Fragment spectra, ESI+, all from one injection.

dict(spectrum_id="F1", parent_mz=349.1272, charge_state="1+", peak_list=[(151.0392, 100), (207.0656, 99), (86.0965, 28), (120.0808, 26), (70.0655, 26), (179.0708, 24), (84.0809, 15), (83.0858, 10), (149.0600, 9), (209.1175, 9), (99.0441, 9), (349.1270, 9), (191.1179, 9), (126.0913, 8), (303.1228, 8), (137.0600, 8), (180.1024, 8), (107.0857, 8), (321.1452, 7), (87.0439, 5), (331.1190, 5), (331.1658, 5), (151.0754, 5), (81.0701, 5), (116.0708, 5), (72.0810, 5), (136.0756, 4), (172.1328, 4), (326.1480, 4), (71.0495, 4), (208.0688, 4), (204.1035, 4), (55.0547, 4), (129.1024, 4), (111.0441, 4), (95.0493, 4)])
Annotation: Fragments with one fitting formula: 120.0808 C8H10N+, 107.0857 C8H11+, 86.0965 C5H12N+, 84.0809 C5H10N+, 83.0858 C6H11+, 70.0655 C4H8N+. Commonly read as 120.0808 (phenylalanine immonium), 86.0965 (leucine or isoleucine immonium), 70.0655 (proline immonium), though other structures fit. tR 183 s.

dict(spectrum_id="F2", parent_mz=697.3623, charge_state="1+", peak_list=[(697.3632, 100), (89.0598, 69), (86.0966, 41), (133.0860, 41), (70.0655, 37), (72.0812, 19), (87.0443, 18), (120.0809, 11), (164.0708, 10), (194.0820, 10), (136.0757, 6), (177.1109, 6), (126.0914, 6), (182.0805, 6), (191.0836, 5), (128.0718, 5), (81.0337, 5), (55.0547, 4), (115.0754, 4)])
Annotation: Fragments with one fitting formula: 120.0809 C8H10N+, 89.0598 C4H9O2+, 87.0443 C4H7O2+, 86.0966 C5H12N+, 81.0337 C5H5O+, 72.0812 C4H10N+, 70.0655 C4H8N+, 55.0547 C4H7+. Commonly read as 120.0809 (phenylalanine immonium), 89.0598 (polyethylene glycol unit), 86.0966 (leucine or isoleucine immonium), though other structures fit. tR 189 s.

dict(spectrum_id="F3", parent_mz=632.3854, charge_state="1+", peak_list=[(89.0599, 100, "C4H9O2+"), (133.0859, 71, "C6H13O3+"), (86.0965, 71), (70.0655, 51), (99.0442, 36, "C5H7O2+"), (87.0443, 34, "C4H7O2+"), (155.0704, 31, "C8H11O3+"), (72.0811, 28), (181.0494, 26, "C9H9O4+"), (84.0809, 22), (120.0809, 22), (201.1237, 19), (177.1126, 19, "C8H17O4+"), (111.0440, 12, "C6H7O2+"), (129.1027, 12), (69.0337, 9, "C4H5O+"), (173.0817, 9, "C8H13O4+"), (102.0551, 9), (116.0704, 8), (110.0715, 8), (195.1234, 7, "C8H19O5+"), (173.1277, 7), (73.0289, 7, "C3H5O2+"), (81.0336, 6, "C5H5O+"), (168.1264, 6), (125.0595, 6, "C7H9O2+"), (349.9050, 6), (187.1071, 6), (83.0491, 6, "C5H7O+"), (378.3621, 6), (136.0757, 5), (383.3716, 5), (375.0151, 5), (344.7307, 5), (407.0638, 5), (95.0493, 5, "C6H7O+")])
Annotation: Tentative composition C28H58NO14+. The call may need more than this one scan. (p = 0.59). tR 179 s.

dict(spectrum_id="F4", parent_mz=676.4115, charge_state="1+", peak_list=[(89.0598, 100, "C4H9O2+"), (133.0860, 66, "C6H13O3+"), (87.0442, 38, "C4H7O2+"), (86.0967, 29, "C5H12N+"), (99.0441, 29, "C5H7O2+"), (155.0706, 24, "C8H11O3+"), (70.0655, 18, "C4H8N+"), (111.0444, 16, "C6H7O2+"), (69.0337, 15, "C4H5O+"), (177.1130, 14, "C8H17O4+"), (173.0807, 10, "C8H13O4+"), (120.0809, 10, "C8H10N+"), (125.0599, 9, "C7H9O2+"), (95.0492, 9, "C6H7O+"), (83.0493, 8, "C5H7O+"), (137.0594, 8, "C8H9O2+"), (180.1021, 5, "C10H14NO2+"), (72.0812, 4, "C4H10N+"), (131.0703, 4, "C6H11O3+"), (84.0810, 4, "C5H10N+"), (73.0288, 4, "C3H5O2+"), (129.0547, 4, "C6H9O3+"), (116.0709, 3), (136.0759, 3), (110.0714, 3), (181.0505, 3), (287.1500, 3), (631.3528, 3), (175.0973, 3), (239.1507, 2), (479.3625, 2), (156.0766, 2), (81.0335, 2), (387.9368, 2), (308.9846, 2), (583.1750, 2)])
Annotation: Tentative composition C30H62NO15+. This ion alone may not settle the call. (p = 0.67). tR 183 s.

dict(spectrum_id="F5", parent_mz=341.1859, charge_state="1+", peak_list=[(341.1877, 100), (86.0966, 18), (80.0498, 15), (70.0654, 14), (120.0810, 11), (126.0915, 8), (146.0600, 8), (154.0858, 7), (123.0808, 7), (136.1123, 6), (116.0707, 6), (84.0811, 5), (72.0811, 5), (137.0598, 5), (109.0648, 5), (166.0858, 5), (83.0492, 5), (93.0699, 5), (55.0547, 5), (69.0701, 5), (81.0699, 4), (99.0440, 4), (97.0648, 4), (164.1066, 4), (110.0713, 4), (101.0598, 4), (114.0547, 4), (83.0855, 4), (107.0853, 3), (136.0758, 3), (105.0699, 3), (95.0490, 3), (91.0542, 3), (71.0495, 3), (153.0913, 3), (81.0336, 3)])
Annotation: Formula candidates: C20H25N2O3+ 0.72. Top candidate: [M+H]+ of C20H24N2O3. Assuming C20H25N2O3+: peaks explained: 166.0858 C9H12NO2+, 164.1066 C10H14NO+, 154.0858 C8H12NO2+, 153.0913 C9H13O2+, 146.0600 C9H8NO+, 137.0598 C8H9O2+, 136.1123 C9H14N+, 136.0758 C8H10NO+, 126.0915 C7H12NO+, 123.0808 C8H11O+, 120.0810 C8H10N+, 116.0707 C5H10NO2+, 114.0547 C5H8NO2+, 109.0648 C7H9O+, 107.0853 C8H11+, 105.0699 C8H9+, 101.0598 C5H9O2+, 99.0440 C5H7O2+, 97.0648 C6H9O+, 95.0490 C6H7O+, 93.0699 C7H9+, 91.0542 C7H7+, 86.0966 C5H12N+, 84.0811 C5H10N+, 83.0855 C6H11+, 83.0492 C5H7O+, 81.0699 C6H9+, 81.0336 C5H5O+, 80.0498 C5H6N+, 72.0811 C4H10N+, 71.0495 C4H7O+, 70.0654 C4H8N+, 69.0701 C5H9+, 55.0547 C4H7+. tR 177 s.

dict(spectrum_id="F6", parent_mz=534.3127, charge_state="1+", peak_list=[(86.0966, 100), (103.0391, 93, "C4H7O3+"), (89.0599, 88, "C4H9O2+"), (70.0655, 62), (133.0862, 53, "C6H13O3+"), (87.0442, 33, "C4H7O2+"), (72.0809, 25), (120.0809, 24), (215.1394, 15), (116.0708, 14), (187.1074, 13), (74.0606, 12), (84.0810, 9), (129.1024, 8), (177.1128, 8, "C8H17O4+"), (233.1504, 8), (83.0493, 8, "C5H7O+"), (147.0651, 7, "C6H11O4+"), (180.1018, 6, "C10H14NO2+"), (192.0392, 6), (131.0706, 6, "C6H11O3+"), (104.0532, 6), (173.1295, 6), (187.1445, 6), (84.0444, 5), (136.0760, 5), (181.0484, 5), (200.1395, 5), (171.0783, 5), (284.1588, 5), (81.0337, 5, "C5H5O+"), (110.0712, 5), (257.1253, 5), (207.1123, 4), (59.0495, 4, "C3H7O+"), (143.1181, 4)])
Annotation: Tentative composition C22H48NO13+. (p = 0.54). tR 178 s.

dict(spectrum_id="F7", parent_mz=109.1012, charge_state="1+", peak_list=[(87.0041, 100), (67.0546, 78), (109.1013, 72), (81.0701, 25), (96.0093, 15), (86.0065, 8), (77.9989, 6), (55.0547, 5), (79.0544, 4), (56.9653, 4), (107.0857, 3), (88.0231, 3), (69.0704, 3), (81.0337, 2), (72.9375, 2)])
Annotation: The ion is C8H13+. Possibly formed in the source. tR 180 s.

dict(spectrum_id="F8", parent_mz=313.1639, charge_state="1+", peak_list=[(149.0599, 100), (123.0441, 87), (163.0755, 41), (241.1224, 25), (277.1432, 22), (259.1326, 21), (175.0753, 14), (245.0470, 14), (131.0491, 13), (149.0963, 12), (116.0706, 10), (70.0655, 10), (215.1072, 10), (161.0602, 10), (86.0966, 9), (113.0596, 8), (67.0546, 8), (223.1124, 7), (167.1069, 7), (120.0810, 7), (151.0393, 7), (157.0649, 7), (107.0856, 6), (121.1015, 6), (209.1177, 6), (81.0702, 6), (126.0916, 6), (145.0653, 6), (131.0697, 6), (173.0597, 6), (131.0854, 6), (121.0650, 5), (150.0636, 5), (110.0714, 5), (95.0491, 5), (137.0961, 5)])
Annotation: Mass differences fit 2 H2O to 277.1432, 3 H2O to 259.1326. Fragments with one fitting formula: 149.0963 C10H13O+, 131.0854 C10H11+, 126.0916 C7H12NO+, 121.1015 C9H13+, 121.0650 C8H9O+, 120.0810 C8H10N+, 116.0706 C5H10NO2+, 107.0856 C8H11+, 86.0966 C5H12N+, 81.0702 C6H9+, 70.0655 C4H8N+, 67.0546 C5H7+. tR 181 s.

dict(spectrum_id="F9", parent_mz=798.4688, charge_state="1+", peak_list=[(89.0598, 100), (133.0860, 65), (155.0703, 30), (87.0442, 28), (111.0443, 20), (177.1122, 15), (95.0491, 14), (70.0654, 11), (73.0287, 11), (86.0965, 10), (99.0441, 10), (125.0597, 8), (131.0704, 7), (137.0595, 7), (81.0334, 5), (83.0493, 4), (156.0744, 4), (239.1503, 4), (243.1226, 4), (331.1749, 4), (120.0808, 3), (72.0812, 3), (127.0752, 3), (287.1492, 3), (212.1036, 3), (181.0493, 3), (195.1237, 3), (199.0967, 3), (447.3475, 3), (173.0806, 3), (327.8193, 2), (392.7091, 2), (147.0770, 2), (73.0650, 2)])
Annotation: Fragments with one fitting formula: 131.0704 C6H11O3+, 111.0443 C6H7O2+, 89.0598 C4H9O2+, 87.0442 C4H7O2+, 86.0965 C5H12N+, 73.0287 C3H5O2+, 70.0654 C4H8N+. Commonly read as 89.0598 (polyethylene glycol unit), though other structures fit. tR 185 s.

dict(spectrum_id="F10", parent_mz=366.2026, charge_state="1+", peak_list=[(207.1130, 100, "C11H15N2O2+"), (170.1176, 51, "C9H16NO2+"), (120.0809, 45, "C8H10N+"), (86.0965, 42, "C5H12N+"), (70.0655, 26, "C4H8N+"), (198.1124, 19, "C10H16NO3+"), (138.0914, 17, "C8H12NO+"), (162.0916, 16, "C10H12NO+"), (84.0810, 15, "C5H10N+"), (87.0554, 13, "C3H7N2O+"), (235.1084, 12, "C12H15N2O3+"), (173.1287, 12, "C8H17N2O2+"), (140.1069, 11, "C8H14NO+"), (335.1971, 10), (126.0912, 9, "C7H12NO+"), (72.0810, 9, "C4H10N+"), (136.0759, 9, "C8H10NO+"), (110.0600, 9, "C6H8NO+"), (210.1126, 8, "C11H16NO3+"), (132.1020, 8, "C6H14NO2+"), (95.0856, 8, "C7H11+"), (148.0758, 7, "C9H10NO+"), (81.0336, 7, "C5H5O+"), (85.0649, 7, "C5H9O+"), (180.1024, 7, "C10H14NO2+"), (303.1690, 7, "C17H23N2O3+ (CH5NO2 lost)"), (55.0547, 7, "C4H7+"), (208.1159, 7), (83.0857, 6, "C6H11+"), (166.0861, 6, "C9H12NO2+"), (129.1023, 6, "C6H13N2O+"), (60.0449, 6, "C2H6NO+"), (95.0492, 5, "C6H7O+"), (97.0648, 5, "C6H9O+"), (144.0808, 5, "C10H10N+"), (116.0705, 5, "C5H10NO2+")])
Annotation: Tentatively Ser-Phe-Ile, CCC(C)C(NC(=O)C(Cc1ccccc1)NC(=O)C(N)CO)C(=O)O or a related isomer (C18H27N3O5, [M+H]+). (p = 0.51). tR 181 s.
Possible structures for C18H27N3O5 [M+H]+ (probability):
- Ser-Phe-Ile, CCC(C)C(NC(=O)C(Cc1ccccc1)NC(=O)C(N)CO)C(=O)O, p=0.16
- Ser-Phe-Leu, CC(C)CC(NC(=O)C(Cc1ccccc1)NC(=O)C(N)CO)C(=O)O, p=0.10
- not listed, p=0.74

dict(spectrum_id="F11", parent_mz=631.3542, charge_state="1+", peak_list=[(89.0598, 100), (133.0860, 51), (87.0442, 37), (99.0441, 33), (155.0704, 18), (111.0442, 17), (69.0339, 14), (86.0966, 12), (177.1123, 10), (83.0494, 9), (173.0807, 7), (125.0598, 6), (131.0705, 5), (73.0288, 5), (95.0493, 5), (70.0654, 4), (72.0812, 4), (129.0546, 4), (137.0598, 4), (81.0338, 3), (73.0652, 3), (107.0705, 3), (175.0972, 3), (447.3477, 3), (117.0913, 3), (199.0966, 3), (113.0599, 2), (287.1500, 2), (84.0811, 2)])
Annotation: Fragments with one fitting formula: 155.0704 C8H11O3+, 133.0860 C6H13O3+, 131.0705 C6H11O3+, 111.0442 C6H7O2+, 89.0598 C4H9O2+, 87.0442 C4H7O2+, 86.0966 C5H12N+, 83.0494 C5H7O+, 69.0339 C4H5O+. Commonly read as 133.0860 (polyethylene glycol unit), 89.0598 (polyethylene glycol unit), though other structures fit. tR 183 s.

dict(spectrum_id="F12", parent_mz=225.1235, charge_state="1+", peak_list=[(225.1239, 100, "C11H17N2O3+ (precursor)"), (181.1336, 85, "C10H17N2O+ (CO2 lost)"), (99.0441, 34, "C5H7O2+"), (207.1384, 31), (152.0946, 25, "C8H12N2O+•"), (165.1026, 16, "C9H13N2O+ (C2H4O2 lost)"), (149.0963, 12, "C10H13O+ (CH4N2O2 lost)"), (161.0959, 11), (123.0804, 10, "C8H11O+"), (71.0494, 10, "C4H7O+"), (189.0909, 10), (109.0649, 9, "C7H9O+"), (149.0600, 9, "C9H9O2+ (C2H8N2O lost)"), (121.1012, 9, "C9H13+"), (107.0856, 9, "C8H11+"), (207.1139, 9, "C11H15N2O2+ (H2O lost)"), (119.0856, 9, "C9H11+"), (137.0964, 9, "C9H13O+ (C2H4N2O2 lost)"), (111.0806, 8, "C7H11O+"), (125.0960, 8, "C8H13O+"), (189.1274, 8), (179.1047, 7), (150.0913, 7, "C9H12NO+ (C2H5NO2 lost)"), (95.0493, 7, "C6H7O+"), (162.0072, 7), (179.1203, 7), (97.0760, 6, "C5H9N2+"), (166.0859, 6, "C9H12NO2+ (C2H5NO lost)"), (161.1324, 6), (101.0597, 6, "C5H9O2+"), (93.0701, 6, "C7H9+"), (105.0700, 6, "C8H9+"), (97.0650, 6, "C6H9O+"), (153.1024, 6, "C8H13N2O+ (C3H4O2 lost)"), (95.0856, 6, "C7H11+"), (133.1011, 5, "C10H13+ (CH4N2O3 lost)")])
Annotation: Likely formula C11H16N2O3 ([M+H]+, ion C11H17N2O3+). (p = 0.71). tR 178 s.
Possible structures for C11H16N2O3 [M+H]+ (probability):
- Butalbital, C=CCC1(CC(C)C)C(=O)NC(=O)NC1=O, p=0.07
- Talbutal, C=CCC1(C(C)CC)C(=O)NC(=O)NC1=O, p=0.03
- not listed, p=0.90

dict(spectrum_id="F13", parent_mz=408.2129, charge_state="1+", peak_list=[(86.0966, 100, "C5H12N+"), (136.0758, 70, "C8H10NO+"), (166.0864, 56, "C9H12NO2+"), (120.0809, 54, "C8H10N+"), (215.1393, 49, "C10H19N2O3+"), (249.1600, 31, "C14H21N2O2+"), (197.1285, 22, "C10H17N2O2+"), (89.0598, 11, "C4H9O2+"), (84.0445, 10, "C4H6NO+"), (243.1343, 9, "C11H19N2O4+"), (102.0551, 8, "C4H8NO2+"), (277.1545, 7, "C15H21N2O3+"), (295.1643, 7, "C15H23N2O4+"), (225.1235, 7, "C11H17N2O3+"), (70.0655, 5, "C4H8N+"), (133.0859, 5, "C6H13O3+"), (141.0657, 5, "C6H9N2O2+"), (129.0658, 5, "C5H9N2O2+"), (170.1183, 4), (84.0810, 4), (149.0601, 4), (111.0443, 4), (87.0443, 3), (121.0842, 3), (72.0811, 3), (81.0338, 3), (129.1024, 3), (69.0703, 3), (132.1022, 3), (167.0898, 3), (116.0708, 3), (87.0998, 3), (180.1021, 2), (250.1628, 2), (126.0914, 2), (216.1426, 2)])
Annotation: Tentatively Glu-Ile-Phe, CCC(C)C(NC(=O)C(N)CCC(=O)O)C(=O)NC(Cc1ccccc1)C(=O)O or a related isomer (C20H29N3O6, [M+H]+). (p = 0.53). tR 182 s.
Possible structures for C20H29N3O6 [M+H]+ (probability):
- Glu-Ile-Phe, CCC(C)C(NC(=O)C(N)CCC(=O)O)C(=O)NC(Cc1ccccc1)C(=O)O, p=0.14
- Glu-Leu-Phe, CC(C)CC(NC(=O)C(N)CCC(=O)O)C(=O)NC(Cc1ccccc1)C(=O)O, p=0.03
- not listed, p=0.83

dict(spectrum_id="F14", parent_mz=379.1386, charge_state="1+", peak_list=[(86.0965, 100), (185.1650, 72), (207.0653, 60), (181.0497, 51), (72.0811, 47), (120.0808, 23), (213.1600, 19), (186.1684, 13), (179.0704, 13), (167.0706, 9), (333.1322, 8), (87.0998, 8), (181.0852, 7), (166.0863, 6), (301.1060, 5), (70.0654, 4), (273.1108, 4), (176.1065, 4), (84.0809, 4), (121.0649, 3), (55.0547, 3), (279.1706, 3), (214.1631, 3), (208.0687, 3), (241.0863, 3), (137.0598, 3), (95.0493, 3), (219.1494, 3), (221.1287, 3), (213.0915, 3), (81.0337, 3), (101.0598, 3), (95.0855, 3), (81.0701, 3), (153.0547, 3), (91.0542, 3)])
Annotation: Fragments with one fitting formula: 120.0808 C8H10N+, 86.0965 C5H12N+, 72.0811 C4H10N+. Commonly read as 120.0808 (phenylalanine immonium), 86.0965 (leucine or isoleucine immonium), though other structures fit. tR 184 s.

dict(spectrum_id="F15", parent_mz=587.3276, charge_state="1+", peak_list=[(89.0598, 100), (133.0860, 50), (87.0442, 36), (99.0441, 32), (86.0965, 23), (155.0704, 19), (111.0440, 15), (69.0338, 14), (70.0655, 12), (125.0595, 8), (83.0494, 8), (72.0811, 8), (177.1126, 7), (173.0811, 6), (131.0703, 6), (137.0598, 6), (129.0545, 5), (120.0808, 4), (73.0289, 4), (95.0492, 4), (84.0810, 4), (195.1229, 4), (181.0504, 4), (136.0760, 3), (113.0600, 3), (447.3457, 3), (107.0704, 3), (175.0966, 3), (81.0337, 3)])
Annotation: Fragments with one fitting formula: 155.0704 C8H11O3+, 89.0598 C4H9O2+, 87.0442 C4H7O2+, 86.0965 C5H12N+, 83.0494 C5H7O+, 72.0811 C4H10N+, 70.0655 C4H8N+, 69.0338 C4H5O+. Commonly read as 89.0598 (polyethylene glycol unit), 86.0965 (leucine or isoleucine immonium), though other structures fit. tR 179 s.

dict(spectrum_id="F16", parent_mz=358.2704, charge_state="1+", peak_list=[(86.0966, 100, "C5H12N+"), (199.1806, 44, "C11H23N2O+"), (89.0598, 30), (69.0339, 23, "C4H5O+"), (227.1758, 13, "C12H23N2O2+"), (99.0441, 13, "C5H7O2+"), (133.0860, 7), (87.0443, 7, "C4H7O2+"), (126.0914, 6, "C7H12NO+"), (83.0494, 5, "C5H7O+"), (70.0654, 5, "C4H8N+"), (111.0443, 5, "C6H7O2+"), (245.1862, 4, "C12H25N2O3+"), (120.0811, 4, "C8H10N+"), (303.1400, 4), (72.0811, 4), (96.0443, 4), (87.1001, 3), (83.0857, 3), (347.1683, 3), (55.0548, 3), (84.0809, 3), (129.0546, 3), (69.0704, 3), (200.1841, 3), (261.1310, 3), (331.1723, 3), (116.0708, 2), (305.1583, 2), (166.0865, 2), (214.0536, 2)])
Annotation: Likely formula C18H35N3O4 ([M+H]+, ion C18H36N3O4+). (p = 0.92). tR 186 s.
Possible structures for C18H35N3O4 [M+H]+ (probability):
- Leu-leu-leu, CC(C)CC(N)C(=O)NC(CC(C)C)C(=O)NC(CC(C)C)C(=O)O, p=0.17
- not listed, p=0.83

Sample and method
Source: Homo sapiens
Acquired on: Q Exactive
Method: C18 RP-UHPLC Q Exactive positive
Dose: 20 mg feces
Material: feces
Project: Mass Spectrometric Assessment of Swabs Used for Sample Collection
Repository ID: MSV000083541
